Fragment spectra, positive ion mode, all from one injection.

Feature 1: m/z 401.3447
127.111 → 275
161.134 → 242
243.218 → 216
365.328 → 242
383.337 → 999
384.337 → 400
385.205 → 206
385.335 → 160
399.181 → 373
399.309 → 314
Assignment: The ion is C27H45O2+. This scan alone may not settle the call. Much of the strong signal is not assigned to this ion. Retention time: 318 s.

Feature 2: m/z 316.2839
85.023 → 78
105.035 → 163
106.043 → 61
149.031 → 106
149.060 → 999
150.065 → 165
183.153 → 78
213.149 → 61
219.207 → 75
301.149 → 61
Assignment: The ion is C18H38NO3+. This scan alone may not settle the call. Retention time: 297 s.

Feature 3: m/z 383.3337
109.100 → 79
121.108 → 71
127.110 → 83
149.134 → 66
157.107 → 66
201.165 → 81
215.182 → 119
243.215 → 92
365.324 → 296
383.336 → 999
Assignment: Mass differences fit H2O to 365.324. Small ions: 149.134 C11H17+. Ranked ion formulas (unconfirmed): C24H47OS+, score 0.11. Retention time: 318 s.

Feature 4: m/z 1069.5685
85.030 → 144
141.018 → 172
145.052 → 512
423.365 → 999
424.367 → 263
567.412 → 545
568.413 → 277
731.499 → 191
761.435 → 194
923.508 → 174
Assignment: Mass differences fit C6H10O4 to 923.508. Small ions: 85.030 C4H5O2+. Retention time: 296 s.

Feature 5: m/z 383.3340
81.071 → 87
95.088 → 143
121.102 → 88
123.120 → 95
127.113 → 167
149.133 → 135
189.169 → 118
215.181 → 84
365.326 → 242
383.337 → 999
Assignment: Small ions: 149.133 C11H17+, 121.102 C9H13+, 81.071 C6H9+. Retention time: 317 s.

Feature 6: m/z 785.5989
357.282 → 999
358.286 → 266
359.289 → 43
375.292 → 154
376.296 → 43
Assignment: The ion is C48H81O8+. This scan alone may not settle the call. Retention time: 311 s.

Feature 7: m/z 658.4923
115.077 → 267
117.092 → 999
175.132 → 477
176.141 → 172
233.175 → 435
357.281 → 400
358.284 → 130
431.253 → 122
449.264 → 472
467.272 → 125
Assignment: Small ions: 117.092 C6H13O2+. Retention time: 310 s.

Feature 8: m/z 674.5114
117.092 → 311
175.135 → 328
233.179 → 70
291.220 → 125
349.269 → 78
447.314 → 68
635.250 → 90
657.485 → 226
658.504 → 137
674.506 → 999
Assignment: Tentative composition C33H72NO12+. This scan alone may not settle the call. Retention time: 309 s.

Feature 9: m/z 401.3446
127.114 → 338
149.134 → 85 = C11H17+
159.120 → 78
161.135 → 91
215.185 → 90
297.265 → 103
365.320 → 188 = C27H41+ (2 H2O lost)
383.334 → 999 = C27H43O+ (H2O lost)
384.338 → 255
401.345 → 121 = C27H45O2+ precursor
Assignment: The ion is C27H45O2+. This scan alone may not settle the call. Retention time: 317 s.
Chance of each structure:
  alfacalcidol, C=C1C(=CC=C2CCCC3(C)C2CCC3C(C)CCCC(C)C)CC(O)CC1O as [M+H]+, p=24%
  cholesta-5,7-dien-3beta,25-diol, CC(CCCC(C)(C)O)C1CCC2C3=CC=C4CC(O)CCC4(C)C3CCC21C as [M+H]+, p=11%
  25-epoxycholesterol, CC(CCC1OC1(C)C)C1CCC2C3CC=C4CC(O)CCC4(C)C3CCC12C as [M+H]+, p=10%
  3beta-hydroxy-5-cholesten-26-al, CC(C=O)CCCC(C)C1CCC2C3CC=C4CC(O)CCC4(C)C3CCC12C as [M+H]+, p=10%
  24S,25-dihydroxycholesterol, CC(CCC(O)C(C)(C)O)C1CCC2C3CC=C4CC(O)CCC4(C)C3CCC12C as [M+H-H2O]+, p=7%
  other, p=38%

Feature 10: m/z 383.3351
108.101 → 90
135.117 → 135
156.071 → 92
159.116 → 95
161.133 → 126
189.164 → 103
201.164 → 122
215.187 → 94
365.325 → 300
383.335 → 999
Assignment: Mass differences fit H2O to 365.325. Small ions: 161.133 C12H17+, 135.117 C10H15+. Retention time: 319 s.

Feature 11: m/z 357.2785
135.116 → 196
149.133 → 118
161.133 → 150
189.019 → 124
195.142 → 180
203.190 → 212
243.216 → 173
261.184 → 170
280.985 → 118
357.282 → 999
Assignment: Tentative composition C24H37O2+. Retention time: 296 s.

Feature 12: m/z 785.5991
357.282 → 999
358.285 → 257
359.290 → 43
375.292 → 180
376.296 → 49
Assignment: The ion is C48H81O8+. This scan alone may not settle the call. Much of the strong signal is not assigned to this ion. Retention time: 312 s.

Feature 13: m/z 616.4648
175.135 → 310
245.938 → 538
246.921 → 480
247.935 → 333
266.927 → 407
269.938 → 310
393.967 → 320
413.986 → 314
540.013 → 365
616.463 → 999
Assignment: The ion is C30H66NO11+. This scan alone may not settle the call. Much of the strong signal is not assigned to this ion. Retention time: 293 s.

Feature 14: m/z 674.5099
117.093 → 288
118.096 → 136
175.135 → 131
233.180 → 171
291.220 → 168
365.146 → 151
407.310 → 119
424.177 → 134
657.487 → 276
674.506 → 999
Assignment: Tentative composition C33H72NO12+. This scan alone may not settle the call. Retention time: 308 s.

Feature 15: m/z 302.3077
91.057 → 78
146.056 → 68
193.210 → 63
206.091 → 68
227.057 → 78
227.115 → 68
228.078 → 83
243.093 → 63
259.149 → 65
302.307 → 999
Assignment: Tentative composition C18H40NO2+. This scan alone may not settle the call. Retention time: 314 s.

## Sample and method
Species: Homo sapiens
Instrument: impact
Preparation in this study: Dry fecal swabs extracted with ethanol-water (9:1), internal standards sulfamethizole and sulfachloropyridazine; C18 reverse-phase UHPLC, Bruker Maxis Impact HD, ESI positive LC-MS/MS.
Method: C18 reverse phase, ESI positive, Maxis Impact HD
Time: day 12
Extract: ethanol-water (9:1)
Material: feces
Clinical group: healthy
Project: Malawi Legume Study
